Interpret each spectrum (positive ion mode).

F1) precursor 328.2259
70.064 | 13.7 (C4H8N+); 86.095 | 5.8 (C5H12N+); 132.106 | 4.7; 169.130 | 11.0; 181.088 | 4.8; 183.150 | 24.3 (C10H19N2O+); 185.171 | 6.1; 190.034 | 7.8; 191.031 | 3.2; 197.125 | 4.2; 208.112 | 4.9; 215.138 | 100.0 (C10H19N2O3+); 216.143 | 8.7; 229.155 | 58.1 (C11H21N2O3+); 230.160 | 12.1; 231.162 | 4.9; 241.133 | 3.6; 280.745 | 3.2
Annotation: Tentative composition C16H30N3O4+. A better scan would help confirm this. RT = 2.2 min.
Possible structures for C16H29N3O4 [M+H]+ (probability): CCC(C)C(NC(=O)C1CCCN1C(=O)C(N)C(C)C)C(=O)O 0.14; Diprotin B, CC(C)CC(NC(=O)C1CCCN1C(=O)C(N)C(C)C)C(=O)O 0.11; Ile-Pro-Val, CCC(C)C(N)C(=O)N1CCCC1C(=O)NC(C(=O)O)C(C)C 0.10; Val-Ile-Pro, CCC(C)C(NC(=O)C(N)C(C)C)C(=O)N1CCCC1C(=O)O 0.03; something else 0.62

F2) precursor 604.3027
70.064 | 22.3 (C4H8N+); 116.073 | 18.1; 136.075 | 60.4 (C8H10NO+); 147.077 | 20.3 (C5H11N2O3+); 169.134 | 66.0 (C9H17N2O+); 197.127 | 48.4; 227.104 | 100.0; 233.132 | 68.0 (C18H17+); 234.139 | 20.3; 244.127 | 78.2; 245.119 | 30.8 (C15H17O3+); 261.122 | 61.6; 262.121 | 19.3; 326.171 | 68.2; 360.187 | 35.2 (C14H26N5O6+); 441.233 | 30.6; 489.227 | 46.9 (C25H33N2O8+); 490.234 | 17.8
Annotation: Ion C29H42N5O9+, likely [M+H]+ of C29H41N5O9; structure open. Likely class: Polypeptides. A better scan would help confirm this. RT = 2.3 min.
Possible structures for C29H41N5O9 [M+H]+ (probability): beta-casochemotide-1, CC(C)C(NC(=O)C1CCCN1C(=O)C(N)Cc1ccc(O)cc1)C(=O)NC(CCC(=O)O)C(=O)N1CCCC1C(=O)O 0.37; something else 0.63

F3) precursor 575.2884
70.065 | 16.8 (C4H8N+); 120.083 | 30.2; 169.130 | 13.6; 183.154 | 10.1; 215.140 | 9.9; 216.091 | 13.8; 217.132 | 71.8; 226.116 | 37.1; 229.166 | 9.5 (C10H21N4O2+); 234.107 | 11.0 (C8H16N3O5+); 244.122 | 9.7 (C5H18N5O6+); 245.129 | 56.0 (C14H17N2O2+); 331.156 | 42.0; 373.180 | 11.2; 428.213 | 100.0; 429.214 | 29.4; 447.252 | 20.1; 530.282 | 9.7
Annotation: [M+H]+ of C27H38N6O8; a weak lead is NC(=O)CCC(NC(=O)C1CCCN1C(=O)C1CCCN1C(=O)C(N)Cc1ccccc1)C(=O)NC(CO)C(=O)O or something close to it. Likely class: Polypeptides. A better scan would help confirm this. RT = 2.3 min.
Possible structures for C27H38N6O8 [M+H]+ (probability): NC(=O)CCC(NC(=O)C1CCCN1C(=O)C1CCCN1C(=O)C(N)Cc1ccccc1)C(=O)NC(CO)C(=O)O 0.68; something else 0.32

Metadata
Organism or sample type: Pseudomonas aeruginosa
Instrument: microTOF LC
Strain: PA14
Genotype: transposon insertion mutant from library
Extract: ethyl acetate/methanol
Title: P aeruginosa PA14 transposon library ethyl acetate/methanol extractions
Keywords: proteomics
